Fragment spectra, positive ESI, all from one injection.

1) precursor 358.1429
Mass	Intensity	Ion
84.044	7	C4H6NO+
104.052	10	C4H10NS+
116.070	65	C5H10NO2+
122.059	12	C7H8NO+
139.086	5	C7H11N2O+
167.081	100	C8H11N2O2+
168.084	12
195.076	6	C9H11N2O3+
217.132	5	C13H17N2O+
229.153	4	C11H21N2O3+
Best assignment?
Likely formula C15H23N3O5S ([M+H]+, ion C15H24N3O5S+). (p = 0.84). RT = 1.9 min.
Ranked candidates: CSCCC(NC(=O)C1CCC(=O)N1)C(=O)N1CCCC1C(=O)O as [M+H]+ (in silico): 20% | Glu-Met-Pro, CSCCC(NC(=O)C(N)CCC(=O)O)C(=O)N1CCCC1C(=O)O as [M+H-H2O]+: 4% | none of these: 76%

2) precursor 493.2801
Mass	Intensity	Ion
120.080	29	C8H10N+
136.075	46	C8H10NO+
155.118	46	C8H15N2O+
229.154	51	C11H21N2O3+
229.200	23
235.142	24	C13H19N2O2+
249.160	22	C14H21N2O2+
251.071	38
265.085	74	C17H13O3+
493.280	100	C28H37N4O4+ precursor
Identity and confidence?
Best ion formula, uncertain: C28H37N4O4+. (p = 0.69). RT = 2.0 min.
Ranked candidates for C28H36N4O4 [M+H]+: O=C1C2c3cc(ccc3OC2c2ccc(O)cc2)C2CC(O)=NCCCN1CCCCNCCCN2: 15% | O=C1CC2NCCCNCCCCN(CCCN1)C(=O)C1c3c(cccc32)OC1c1ccc(O)cc1: 4% | O=C1CC2NCCCNCCCCN(CCCN1)C(=O)C=Cc1ccc(O)c(c1)Oc1ccc2cc1: 4% | none of these: 77%

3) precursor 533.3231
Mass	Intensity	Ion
126.021	100	C2H8NO3S+
208.065	20	C10H12N2OS+•
319.241	21
337.251	33
353.248	25
387.251	26	C24H35O4+
460.252	25
462.265	45	C26H40NO4S+ (H9NO3 lost)
478.260	23
480.274	29	C26H42NO5S+ (2 H2O + NH3 lost)
What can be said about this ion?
Likely formula C26H45NO7S ([M+NH4]+, ion C26H49N2O7S+). Class: Steroids and steroid derivatives. (p = 0.92). RT = 2.2 min.
Ranked candidates for C26H45NO7S [M+NH4]+: taurohyocholic acid, CC(CCC(=O)NCCS(=O)(=O)O)C1CCC2C3C(O)C(O)C4CC(O)CCC4(C)C3CCC12C: 30% | CC(CCC(=O)NCCS(=O)(=O)O)C1CCC2C3(O)CCC4CC(O)CCC4(C)C3CC(O)C12C: 9% | CC(CCC(=O)NCCS(=O)(=O)O)C1CCC2(O)C3C(O)CC4CC(O)CCC4(C)C3CCC12C: 6% | none of these: 55%

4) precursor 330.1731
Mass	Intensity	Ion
95.085	8	C7H11+
127.019	6
139.021	11	C7H7OS+
198.128	10
208.169	33	C13H22NO+
224.148	6
225.129	100	C13H21OS+
226.133	13
226.181	10
228.046	40
What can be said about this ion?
Best ion formula, uncertain: C16H28NO4S+. A better scan would help confirm this. (p = 0.75). RT = 2.4 min

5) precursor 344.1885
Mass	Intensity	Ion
139.021	10	C7H7OS+
155.143	6	C10H19O+
222.185	31	C14H24NO+
239.146	100	C14H23OS+
240.149	15
240.195	10	C14H26NO2+
258.150	5	C13H24NO2S+ (C4H6O2 lost)
280.172	5	C16H26NOS+ (CH2O2 + H2O lost)
284.170	5
344.188	4	C17H30NO4S+ precursor
What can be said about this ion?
Best ion formula, uncertain: C17H30NO4S+. (p = 0.57). RT = 2.6 min

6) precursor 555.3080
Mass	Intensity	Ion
119.087	27
130.048	28	C5H8NO3+
130.086	24	C6H12NO2+
144.100	46
147.115	31
183.061	24	C4H11N2O6+
189.166	35	C11H25S+
274.108	37	C12H20NO4S+
333.206	33
555.307	100	C28H47N2O7S+ precursor
What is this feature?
Best ion formula, uncertain: C28H47N2O7S+. A better scan would help confirm this. (p = 0.78). RT = 2.6 min

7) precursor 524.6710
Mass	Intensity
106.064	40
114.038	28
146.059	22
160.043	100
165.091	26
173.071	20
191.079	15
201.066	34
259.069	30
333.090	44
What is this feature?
Fragments with one fitting formula: 106.064 C7H8N+. RT = 2.6 min

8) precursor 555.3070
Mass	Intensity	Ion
91.055	19
119.085	21	C9H11+
130.049	23	C5H8NO3+
149.135	18
159.123	19
160.044	34
189.165	21	C11H25S+
333.205	31	C20H29O4+
455.305	30	C25H45NO4S+•
555.309	100
Best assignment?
Best ion formula, uncertain: C28H47N2O7S+. A better scan would help confirm this. (p = 0.77). RT = 2.6 min

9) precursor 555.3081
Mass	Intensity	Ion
85.026	16
119.085	15	C9H11+
130.050	20	C5H8NO3+
130.086	18	C6H12NO2+
144.102	38	C7H14NO2+
189.164	18
267.161	15	C12H27O4S+
274.110	36	C12H20NO4S+
333.204	29	C20H29O4+
555.309	100	C28H47N2O7S+ precursor
Which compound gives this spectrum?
Best ion formula, uncertain: C28H47N2O7S+. A better scan would help confirm this. (p = 0.71). RT = 2.7 min

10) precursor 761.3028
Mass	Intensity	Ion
184.073	4
271.141	1
287.138	2
299.139	100	C17H19N2O3+
300.141	18
301.144	2
475.170	30	C23H27N2O9+
476.172	7
477.177	2
What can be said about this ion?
[M+H]+ of C39H44N4O12; a weak lead is Bilirubin glucuronide, C=CC1=C(C)C(=Cc2[nH]c(Cc3[nH]c(C=C4NC(=O)C(C)=C4C=C)c(C)c3CCC(=O)O)c(CCC(=O)OC3OC(C(=O)O)C(O)C(O)C3O)c2C)NC1=O or something close to it. Class: Tetrapyrroles and derivatives. (p = 0.53). RT = 2.8 min.
Ranked candidates for C39H44N4O12 [M+H]+: Bilirubin glucuronide, C=CC1=C(C)C(=Cc2[nH]c(Cc3[nH]c(C=C4NC(=O)C(C)=C4C=C)c(C)c3CCC(=O)O)c(CCC(=O)OC3OC(C(=O)O)C(O)C(O)C3O)c2C)NC1=O: 23% | mono(glucosyluronic acid)bilirubin, C=CC1=C(C)C(=Cc2[nH]c(Cc3[nH]c(C=C4NC(=O)C(C)=C4C=C)c(C)c3CCC(=O)OC3OC(C(=O)O)C(O)C(O)C3O)c(CCC(=O)O)c2C)NC1=O: 21% | C=CC1=C(C)C(=Cc2[nH]c(Cc3[nH]c(C=C4NC(=O)C(C)=C4C=C)c(C)c3CCC(=O)O)c(CCC(=O)OC3C(O)C(O)OC(C(=O)O)C3O)c2C)NC1=O: 3% | C=CC1=C(C)C(=Cc2[nH]c(Cc3[nH]c(C=C4NC(=O)C(C)=C4C=C)c(C)c3CCC(=O)O)c(CCC(=O)OC3C(O)OC(C(=O)O)C(O)C3O)c2C)NC1=O: 3% | none of these: 50%

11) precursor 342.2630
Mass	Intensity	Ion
85.028	100	C4H5O2+
95.083	12
97.099	14
107.089	10
121.065	10	C8H9O+
129.077	12
144.101	20	C7H14NO2+
283.195	19
285.208	16
342.264	20	C19H36NO4+ precursor
Identity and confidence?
Best ion formula, uncertain: C19H36NO4+. (p = 0.87). RT = 2.8 min

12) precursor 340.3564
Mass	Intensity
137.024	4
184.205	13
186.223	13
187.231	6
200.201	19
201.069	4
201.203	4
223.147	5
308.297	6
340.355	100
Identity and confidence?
Best ion formula, uncertain: C22H46NO+. RT = 3.3 min

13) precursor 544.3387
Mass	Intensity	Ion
86.095	4
104.106	24	C5H14NO+
124.999	7	C2H6O4P+
146.982	4
184.073	100	C5H15NO4P+
185.076	6
483.247	11
484.250	4
526.327	3
544.338	8	C28H51NO7P+ precursor
Identity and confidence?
Likely the lipid LPC 20:4 (C28H50NO7P, [M+H]+). (p = 0.88). RT = 3.4 min

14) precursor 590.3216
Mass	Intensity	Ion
104.083	13
104.106	35	C5H14NO+
146.983	47	C4H4O4P+
240.099	9
269.189	14	C19H25O+
385.273	18	C25H37O3+
386.274	9
531.249	100	C27H41NaO7P+ (C3H9N lost)
532.249	31
590.324	15	C30H50NNaO7P+ precursor
Which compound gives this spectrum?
Tentatively the lipid LPC 22:6 (C30H50NO7P, [M+Na]+). A better scan would help confirm this. (p = 0.58). RT = 3.4 min

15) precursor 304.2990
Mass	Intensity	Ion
91.054	94	C7H7+
92.058	10
184.072	8
212.236	100	C14H30N+ (C7H8 lost)
213.238	9
254.282	10	C17H36N+ (C4H2 lost)
256.026	6
266.284	6	C18H36N+ (C3H2 lost)
284.298	6
304.298	28	C21H38N+ precursor
Annotation?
[M]+ of C21H38N; a weak lead is Benzododecinium, CCCCCCCCCCCC[N+](C)(C)Cc1ccccc1 or something close to it. A better scan would help confirm this. (p = 0.54). RT = 3.6 min.
Ranked candidates: Benzododecinium, CCCCCCCCCCCC[N+](C)(C)Cc1ccccc1 as [M]+: 54% | N-benzyltetradecan-1-amine, CCCCCCCCCCCCCCNCc1ccccc1 as [M+H]+: 7% | none of these: 39%

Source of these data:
Organism: Mus musculus
MS platform: impact
Genotype: ApoE knockout
Material: feces
Title: ApoE-Knockout Mice Hypoxia Antibiotics
Tags: Fecal, Mouse, Hypoxia
Repository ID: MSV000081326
